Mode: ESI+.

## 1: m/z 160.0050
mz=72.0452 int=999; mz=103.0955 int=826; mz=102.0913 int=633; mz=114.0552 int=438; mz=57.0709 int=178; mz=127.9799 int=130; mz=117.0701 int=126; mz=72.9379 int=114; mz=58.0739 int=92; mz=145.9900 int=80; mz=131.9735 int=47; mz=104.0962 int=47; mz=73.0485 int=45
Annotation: Reads as inorganic or metal-containing ion. This scan alone may not settle the call. Elutes at 12.8 min. Energy setting: 30.

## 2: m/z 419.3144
mz=83.0496 int=999 C5H7O+; mz=158.1172 int=689; mz=116.0709 int=149; mz=59.0502 int=103 C3H7O+; mz=98.0966 int=98; mz=71.0862 int=91 C5H11+; mz=149.0231 int=83 C8H5O3+; mz=89.0604 int=63; mz=416.2631 int=62; mz=127.0758 int=57 C7H11O2+; mz=72.0816 int=56; mz=113.0602 int=50 C6H9O2+; mz=115.0752 int=46 C6H11O2+; mz=85.1016 int=46 C6H13+; mz=57.0709 int=45 C4H9+; mz=84.0535 int=41; mz=159.1213 int=40; mz=398.2555 int=32
Annotation: Ion formula C26H43O4+; adduct and structure open. This scan alone may not settle the call. Elutes at 12.8 min. Energy setting: 30.
Ranked candidates for C26H42O4 [M+H]+: 7% Diisononyl phthalate, CC(C)CCCCCCOC(=O)c1ccccc1C(=O)OCCCCCCC(C)C | 3% Octyl decyl phthalate, CCCCCCCCCCOC(=O)c1ccccc1C(=O)OCCCCCCCC | 3% Maxacalcitol, C=C1C(=CC=C2CCCC3(C)C2CCC3C(C)OCCC(C)(C)O)CC(O)CC1O | 87% none of these

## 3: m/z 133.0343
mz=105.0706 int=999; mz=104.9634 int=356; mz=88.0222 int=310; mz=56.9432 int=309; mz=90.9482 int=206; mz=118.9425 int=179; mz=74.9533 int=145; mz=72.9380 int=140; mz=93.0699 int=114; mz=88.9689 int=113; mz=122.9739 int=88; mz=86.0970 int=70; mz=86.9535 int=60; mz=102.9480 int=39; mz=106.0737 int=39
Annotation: Reads as inorganic or metal-containing ion. This scan alone may not settle the call. Elutes at 12.8 min. Energy setting: 30.

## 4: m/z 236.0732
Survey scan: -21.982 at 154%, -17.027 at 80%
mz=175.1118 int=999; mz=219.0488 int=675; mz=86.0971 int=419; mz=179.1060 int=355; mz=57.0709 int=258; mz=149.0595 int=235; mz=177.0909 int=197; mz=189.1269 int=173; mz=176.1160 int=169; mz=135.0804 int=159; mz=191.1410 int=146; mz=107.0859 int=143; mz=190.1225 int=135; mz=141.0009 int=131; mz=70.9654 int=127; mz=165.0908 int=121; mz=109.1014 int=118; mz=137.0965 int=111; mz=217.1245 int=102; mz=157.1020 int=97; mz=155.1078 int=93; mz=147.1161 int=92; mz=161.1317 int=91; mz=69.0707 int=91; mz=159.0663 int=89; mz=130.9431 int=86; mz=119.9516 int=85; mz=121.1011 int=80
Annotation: Ion formula probably C12H14NO2S+. This scan alone may not settle the call. Elutes at 12.8 min. Energy setting: 30.

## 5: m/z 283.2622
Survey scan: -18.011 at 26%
mz=95.0863 int=999 C7H11+; mz=109.1011 int=821 C8H13+; mz=81.0707 int=740 C6H9+; mz=177.1647 int=684; mz=57.0705 int=679 C4H9+; mz=121.1011 int=626 C9H13+; mz=83.0862 int=617 C6H11+; mz=97.1017 int=517 C7H13+; mz=123.1167 int=492 C9H15+; mz=73.0402 int=459; mz=135.1161 int=424; mz=107.0859 int=418 C8H11+; mz=89.0597 int=393; mz=67.0552 int=386 C5H7+; mz=69.0707 int=368 C5H9+; mz=181.1584 int=324 C12H21O+; mz=71.0499 int=300 C4H7O+; mz=149.1320 int=289 C11H17+; mz=165.1633 int=255; mz=163.1110 int=247; mz=223.1711 int=239; mz=205.1620 int=216; mz=247.2451 int=202; mz=85.0653 int=179 C5H9O+; mz=150.1355 int=171; mz=167.9150 int=160
Annotation: Ion C18H35O2+, likely [M+H]+ of C18H34O2; structure open. Elutes at 12.8 min. Energy setting: 30.

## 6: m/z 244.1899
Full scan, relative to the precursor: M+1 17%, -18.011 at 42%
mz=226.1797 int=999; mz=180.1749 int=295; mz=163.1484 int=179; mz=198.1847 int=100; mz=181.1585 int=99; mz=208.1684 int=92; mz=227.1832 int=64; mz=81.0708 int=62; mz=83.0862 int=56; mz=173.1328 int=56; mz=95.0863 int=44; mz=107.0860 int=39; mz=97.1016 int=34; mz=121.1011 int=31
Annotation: Ion C13H26NO3+, likely [M+H]+ of C13H25NO3; structure open. Elutes at 12.8 min. Energy setting: 30.

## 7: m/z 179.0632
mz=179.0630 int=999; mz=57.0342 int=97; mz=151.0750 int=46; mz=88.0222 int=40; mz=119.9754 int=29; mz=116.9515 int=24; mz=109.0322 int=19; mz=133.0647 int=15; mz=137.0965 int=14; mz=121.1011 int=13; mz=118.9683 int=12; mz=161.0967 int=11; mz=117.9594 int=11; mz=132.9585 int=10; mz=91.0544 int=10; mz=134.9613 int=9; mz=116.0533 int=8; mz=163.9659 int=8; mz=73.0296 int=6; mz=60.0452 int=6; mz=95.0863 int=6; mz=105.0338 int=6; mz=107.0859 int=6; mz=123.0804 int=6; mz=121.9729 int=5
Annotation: Fragments with one fitting formula: 91.0544 C7H7+. No formula scored well. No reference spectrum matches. Elutes at 12.8 min. Energy setting: 30.

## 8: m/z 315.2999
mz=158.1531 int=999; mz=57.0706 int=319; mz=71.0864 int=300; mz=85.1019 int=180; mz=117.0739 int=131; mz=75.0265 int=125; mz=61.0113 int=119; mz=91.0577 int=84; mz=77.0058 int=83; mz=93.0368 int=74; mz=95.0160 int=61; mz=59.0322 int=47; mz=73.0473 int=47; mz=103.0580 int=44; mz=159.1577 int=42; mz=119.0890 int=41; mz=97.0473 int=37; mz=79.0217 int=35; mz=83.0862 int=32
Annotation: Ion formula C18H39N2O2+; adduct and structure open. Elutes at 12.8 min. Energy setting: 30.

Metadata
Organism: Homo sapiens
MS platform: Agilent 6545 QTOF
This injection: strain: MDA-MB-231; genotype: control (empty vector); material: breast cancer cells; extract: 80% methanol; chromatography: Reversed phase; Agilent InfityLab Poroshell 120 SB-C18 (100 x 2.1mm, 2.7um)
Data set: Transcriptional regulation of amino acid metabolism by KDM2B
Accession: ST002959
